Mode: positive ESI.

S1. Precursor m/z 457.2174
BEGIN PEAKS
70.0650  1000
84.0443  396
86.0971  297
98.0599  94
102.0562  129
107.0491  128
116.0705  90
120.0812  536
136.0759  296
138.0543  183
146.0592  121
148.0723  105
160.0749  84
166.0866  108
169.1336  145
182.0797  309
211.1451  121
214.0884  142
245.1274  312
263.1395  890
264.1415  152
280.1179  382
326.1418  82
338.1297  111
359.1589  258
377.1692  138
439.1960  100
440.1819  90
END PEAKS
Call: By mass alone: 120.0812 C8H10N+, 116.0705 C5H10NO2+, 86.0971 C5H12N+, 84.0443 C4H6NO+, 70.0650 C4H8N+. Elutes at 152 s.

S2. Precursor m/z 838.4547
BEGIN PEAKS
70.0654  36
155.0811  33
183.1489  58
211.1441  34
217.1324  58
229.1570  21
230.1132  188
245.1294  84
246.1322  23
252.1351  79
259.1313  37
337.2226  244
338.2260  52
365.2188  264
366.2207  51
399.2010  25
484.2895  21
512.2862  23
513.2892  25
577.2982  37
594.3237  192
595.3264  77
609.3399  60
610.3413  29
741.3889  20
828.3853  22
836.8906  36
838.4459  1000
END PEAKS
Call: Tentatively CCC(C)C(NC(=O)C1CCCN1C(=O)CNC(=O)C1CCCN1C(=O)C(Cc1ccccc1)NC(=O)C1CCCN1)C(=O)N1CCCC1C(=O)NC(CC(N)=O)C(=O)O or a related isomer (C41H59N9O10, [M+H]+). Elutes at 159 s.
Peak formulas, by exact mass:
838.4459: precursor
741.3889: C36H53N8O9+ (C5H7NO lost)
252.1351: C12H18N3O3+
245.1294: C14H17N2O2+
217.1324: C13H17N2O+
211.1441: C11H19N2O2+
183.1489: C10H19N2O+
155.0811: C7H11N2O2+
70.0654: C4H8N+
Possible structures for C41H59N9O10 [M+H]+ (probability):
0.51 CCC(C)C(NC(=O)C1CCCN1C(=O)CNC(=O)C1CCCN1C(=O)C(Cc1ccccc1)NC(=O)C1CCCN1)C(=O)N1CCCC1C(=O)NC(CC(N)=O)C(=O)O
0.05 CC(C)CC(NC(=O)C1CCCN1C(=O)CNC(=O)C1CCCN1C(=O)C(Cc1ccccc1)NC(=O)C1CCCN1)C(=O)N1CCCC1C(=O)NC(CC(N)=O)C(=O)O (in silico)
0.44 something else

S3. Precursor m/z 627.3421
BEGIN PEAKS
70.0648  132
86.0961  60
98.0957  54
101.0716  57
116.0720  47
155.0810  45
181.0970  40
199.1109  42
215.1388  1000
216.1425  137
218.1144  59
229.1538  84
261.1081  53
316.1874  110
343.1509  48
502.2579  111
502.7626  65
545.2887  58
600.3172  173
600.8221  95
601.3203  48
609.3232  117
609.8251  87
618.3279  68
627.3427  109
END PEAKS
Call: Losses from the precursor: H2O to 609.3232. By mass alone: 101.0716 C4H9N2O+, 98.0957 C6H12N+, 86.0961 C5H12N+, 70.0648 C4H8N+. Elutes at 175 s.

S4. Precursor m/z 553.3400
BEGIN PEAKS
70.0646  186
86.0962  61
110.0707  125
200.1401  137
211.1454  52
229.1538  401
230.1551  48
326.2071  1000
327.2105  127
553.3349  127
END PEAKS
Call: Tentatively CCC(C)C(NC(=O)C(N)CC(N)=O)C(=O)N1CCCC1C(=O)N1CCCC1C(=O)NC(CC(C)C)C(=O)O or a related isomer (C26H44N6O7, [M+H]+). Class: Polypeptides. Elutes at 147 s.
Peak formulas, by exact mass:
553.3349: precursor
326.2071: C16H28N3O4+
229.1538: C11H21N2O3+
200.1401: C9H18N3O2+
110.0707: C5H8N3+
86.0962: C5H12N+
70.0646: C4H8N+
Possible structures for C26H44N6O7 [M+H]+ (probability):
0.30 CCC(C)C(NC(=O)C(N)CC(N)=O)C(=O)N1CCCC1C(=O)N1CCCC1C(=O)NC(CC(C)C)C(=O)O
0.10 CCC(C)C(NC(=O)C1CCCN1C(=O)C1CCCN1C(=O)C(NC(=O)C(N)CC(N)=O)C(C)CC)C(=O)O (in silico)
0.60 something else

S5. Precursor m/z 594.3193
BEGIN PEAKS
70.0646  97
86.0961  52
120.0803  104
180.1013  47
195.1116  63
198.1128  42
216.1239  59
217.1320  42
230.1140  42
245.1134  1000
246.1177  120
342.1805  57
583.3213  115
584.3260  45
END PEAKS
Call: By mass alone: 120.0803 C8H10N+, 86.0961 C5H12N+, 70.0646 C4H8N+. Elutes at 189 s.

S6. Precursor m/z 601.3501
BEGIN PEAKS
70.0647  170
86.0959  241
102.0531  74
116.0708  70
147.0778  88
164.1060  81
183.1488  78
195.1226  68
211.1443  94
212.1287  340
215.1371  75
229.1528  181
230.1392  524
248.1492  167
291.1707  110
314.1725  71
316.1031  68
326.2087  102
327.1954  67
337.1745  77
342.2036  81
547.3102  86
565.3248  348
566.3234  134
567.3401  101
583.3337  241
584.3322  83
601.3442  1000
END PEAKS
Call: Losses from the precursor: H2O to 583.3337, 2 H2O to 565.3248, 3 H2O to 547.3102. By mass alone: 116.0708 C5H10NO2+, 86.0959 C5H12N+, 70.0647 C4H8N+. Elutes at 132 s.

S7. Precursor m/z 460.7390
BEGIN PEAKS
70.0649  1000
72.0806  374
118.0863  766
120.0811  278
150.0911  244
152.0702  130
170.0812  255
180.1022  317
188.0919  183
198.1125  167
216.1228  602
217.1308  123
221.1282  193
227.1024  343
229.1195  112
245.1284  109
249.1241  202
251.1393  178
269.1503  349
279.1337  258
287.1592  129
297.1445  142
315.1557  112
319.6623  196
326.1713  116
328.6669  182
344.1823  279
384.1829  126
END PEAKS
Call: By mass alone: 120.0811 C8H10N+, 118.0863 C5H12NO2+, 72.0806 C4H10N+, 70.0649 C4H8N+. Elutes at 166 s.

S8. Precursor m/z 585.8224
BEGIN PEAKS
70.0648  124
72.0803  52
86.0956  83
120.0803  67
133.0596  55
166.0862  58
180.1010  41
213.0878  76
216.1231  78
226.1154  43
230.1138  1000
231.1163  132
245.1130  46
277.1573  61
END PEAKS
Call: By mass alone: 120.0803 C8H10N+, 86.0956 C5H12N+, 72.0803 C4H10N+, 70.0648 C4H8N+. Elutes at 155 s.

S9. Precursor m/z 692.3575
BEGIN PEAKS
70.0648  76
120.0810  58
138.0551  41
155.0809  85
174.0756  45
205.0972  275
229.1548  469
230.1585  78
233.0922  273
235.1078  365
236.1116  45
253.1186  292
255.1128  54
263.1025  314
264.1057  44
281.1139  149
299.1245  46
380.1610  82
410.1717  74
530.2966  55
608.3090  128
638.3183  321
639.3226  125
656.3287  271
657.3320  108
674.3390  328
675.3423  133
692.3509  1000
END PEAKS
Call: Losses from the precursor: H2O to 674.3390, 2 H2O to 656.3287, 3 H2O to 638.3183, C6H10O5 to 530.2966. By mass alone: 120.0810 C8H10N+, 70.0648 C4H8N+. Elutes at 176 s.

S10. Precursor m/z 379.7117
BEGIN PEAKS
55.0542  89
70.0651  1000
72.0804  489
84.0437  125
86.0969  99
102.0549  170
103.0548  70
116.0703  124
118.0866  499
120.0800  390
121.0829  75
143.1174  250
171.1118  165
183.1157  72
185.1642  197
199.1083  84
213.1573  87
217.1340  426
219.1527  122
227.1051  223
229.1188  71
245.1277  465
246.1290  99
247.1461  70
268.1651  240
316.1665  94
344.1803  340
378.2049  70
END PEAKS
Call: By mass alone: 120.0800 C8H10N+, 118.0866 C5H12NO2+, 116.0703 C5H10NO2+, 103.0548 C8H7+, 102.0549 C4H8NO2+, 86.0969 C5H12N+, 84.0437 C4H6NO+, 72.0804 C4H10N+, 70.0651 C4H8N+, 55.0542 C4H7+. Elutes at 173 s.

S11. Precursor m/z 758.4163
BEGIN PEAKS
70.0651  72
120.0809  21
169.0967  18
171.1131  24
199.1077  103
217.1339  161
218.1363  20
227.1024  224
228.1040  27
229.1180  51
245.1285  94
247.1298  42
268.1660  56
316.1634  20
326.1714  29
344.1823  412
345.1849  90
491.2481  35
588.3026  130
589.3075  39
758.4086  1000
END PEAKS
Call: Likely formula C37H55N7O10 ([M+H]+, ion C37H56N7O10+). Elutes at 177 s.
Peak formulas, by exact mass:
758.4086: precursor
268.1660: C13H22N3O3+
245.1285: C14H17N2O2+
217.1339: C13H17N2O+
199.1077: C9H15N2O3+
171.1131: C8H15N2O2+
169.0967: C8H13N2O2+
120.0809: C8H10N+
70.0651: C4H8N+
Possible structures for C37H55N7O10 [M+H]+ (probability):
0.22 CC(NC(=O)C(N)C(C)C)C(=O)N1CCCC1C(=O)NC(Cc1ccccc1)C(=O)N1CCCC1C(=O)NC(CCC(=O)O)C(=O)NC(C(=O)O)C(C)C (in silico)
0.78 something else

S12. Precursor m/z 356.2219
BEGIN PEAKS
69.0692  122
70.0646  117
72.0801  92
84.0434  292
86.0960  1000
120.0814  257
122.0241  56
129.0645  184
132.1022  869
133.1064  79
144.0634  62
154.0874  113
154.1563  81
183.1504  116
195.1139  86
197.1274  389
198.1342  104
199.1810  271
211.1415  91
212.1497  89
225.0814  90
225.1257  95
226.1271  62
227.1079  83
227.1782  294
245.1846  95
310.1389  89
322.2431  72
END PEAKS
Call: Ion formula probably C17H30N3O5+. Elutes at 165 s.
Peak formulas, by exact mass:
245.1846: C12H25N2O3+
227.1079: C15H15O2+
199.1810: C11H23N2O+
197.1274: C10H17N2O2+
195.1139: C10H15N2O2+
132.1022: C6H14NO2+
122.0241: C6H4NO2+
120.0814: C8H10N+
86.0960: C5H12N+
84.0434: C4H6NO+
72.0801: C4H10N+
70.0646: C4H8N+
69.0692: C5H9+

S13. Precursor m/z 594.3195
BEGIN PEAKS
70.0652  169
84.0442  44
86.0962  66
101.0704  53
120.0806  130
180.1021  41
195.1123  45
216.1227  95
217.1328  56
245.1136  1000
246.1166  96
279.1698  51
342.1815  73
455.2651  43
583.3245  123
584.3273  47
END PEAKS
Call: By mass alone: 120.0806 C8H10N+, 101.0704 C4H9N2O+, 86.0962 C5H12N+, 70.0652 C4H8N+. Elutes at 194 s.

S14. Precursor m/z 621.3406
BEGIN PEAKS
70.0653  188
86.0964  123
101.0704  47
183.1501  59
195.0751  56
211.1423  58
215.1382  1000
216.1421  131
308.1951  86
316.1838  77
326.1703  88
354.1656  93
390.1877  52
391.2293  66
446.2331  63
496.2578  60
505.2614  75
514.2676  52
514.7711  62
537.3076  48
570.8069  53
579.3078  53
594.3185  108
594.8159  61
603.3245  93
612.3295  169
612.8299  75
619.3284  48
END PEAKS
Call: By mass alone: 86.0964 C5H12N+, 70.0653 C4H8N+. Elutes at 145 s.

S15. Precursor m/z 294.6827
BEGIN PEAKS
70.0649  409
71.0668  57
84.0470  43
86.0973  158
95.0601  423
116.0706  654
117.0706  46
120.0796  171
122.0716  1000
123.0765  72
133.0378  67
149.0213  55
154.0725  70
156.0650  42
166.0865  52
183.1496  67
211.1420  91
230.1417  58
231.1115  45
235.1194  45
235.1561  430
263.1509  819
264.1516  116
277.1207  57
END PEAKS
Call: By mass alone: 86.0973 C5H12N+, 70.0649 C4H8N+. Elutes at 131 s.

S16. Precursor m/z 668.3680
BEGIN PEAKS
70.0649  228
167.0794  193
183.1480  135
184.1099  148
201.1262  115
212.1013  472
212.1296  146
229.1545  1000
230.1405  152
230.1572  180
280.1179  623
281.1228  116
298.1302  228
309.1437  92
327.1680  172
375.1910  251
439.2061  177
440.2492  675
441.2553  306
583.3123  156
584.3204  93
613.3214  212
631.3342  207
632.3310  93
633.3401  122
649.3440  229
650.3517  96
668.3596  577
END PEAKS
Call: Likely formula C30H49N7O10 ([M+H]+, ion C30H50N7O10+). This scan alone may not settle the call. Elutes at 128 s.
Peak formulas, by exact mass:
668.3596: precursor
650.3517: C30H48N7O9+ (H2O lost)
649.3440: C30H47N7O9+•
631.3342: C30H45N7O8+•
375.1910: C20H27N2O5+
230.1405: C12H16N5+
229.1545: C11H21N2O3+
212.1296: C14H16N2+•
70.0649: C4H8N+

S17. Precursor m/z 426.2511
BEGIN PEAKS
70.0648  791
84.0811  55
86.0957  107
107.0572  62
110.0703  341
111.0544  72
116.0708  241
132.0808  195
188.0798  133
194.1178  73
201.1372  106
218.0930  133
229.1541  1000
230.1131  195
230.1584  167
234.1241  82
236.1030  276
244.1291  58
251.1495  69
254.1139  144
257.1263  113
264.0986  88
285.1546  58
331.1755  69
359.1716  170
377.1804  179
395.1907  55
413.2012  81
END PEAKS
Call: By mass alone: 132.0808 C9H10N+, 116.0708 C5H10NO2+, 86.0957 C5H12N+, 84.0811 C5H10N+, 70.0648 C4H8N+. Elutes at 191 s.

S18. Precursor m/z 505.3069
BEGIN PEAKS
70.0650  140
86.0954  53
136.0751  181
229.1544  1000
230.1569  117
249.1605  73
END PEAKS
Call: Tentatively CCC(C)C(NC(=O)C1CCCN1C(=O)C(NC(=O)C(N)Cc1ccc(O)cc1)C(C)CC)C(=O)O or a related isomer (C26H40N4O6, [M+H]+). Elutes at 155 s.
Peak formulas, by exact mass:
249.1605: C14H21N2O2+
229.1544: C11H21N2O3+
136.0751: C8H10NO+
86.0954: C5H12N+
70.0650: C4H8N+

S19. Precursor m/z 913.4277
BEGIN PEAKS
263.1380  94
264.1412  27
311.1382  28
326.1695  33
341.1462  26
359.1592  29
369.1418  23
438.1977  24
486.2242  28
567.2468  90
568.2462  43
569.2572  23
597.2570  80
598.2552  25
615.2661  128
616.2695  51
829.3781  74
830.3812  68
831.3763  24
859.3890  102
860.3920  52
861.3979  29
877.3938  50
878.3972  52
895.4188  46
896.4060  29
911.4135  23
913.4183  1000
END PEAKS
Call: Losses from the precursor: 2 H2O to 877.3938, 3 H2O to 859.3890. Elutes at 148 s.

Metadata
MS platform: Xevo G2 Q-Tof
Run type: medium control
Dataset: Stachybotrys at
MassIVE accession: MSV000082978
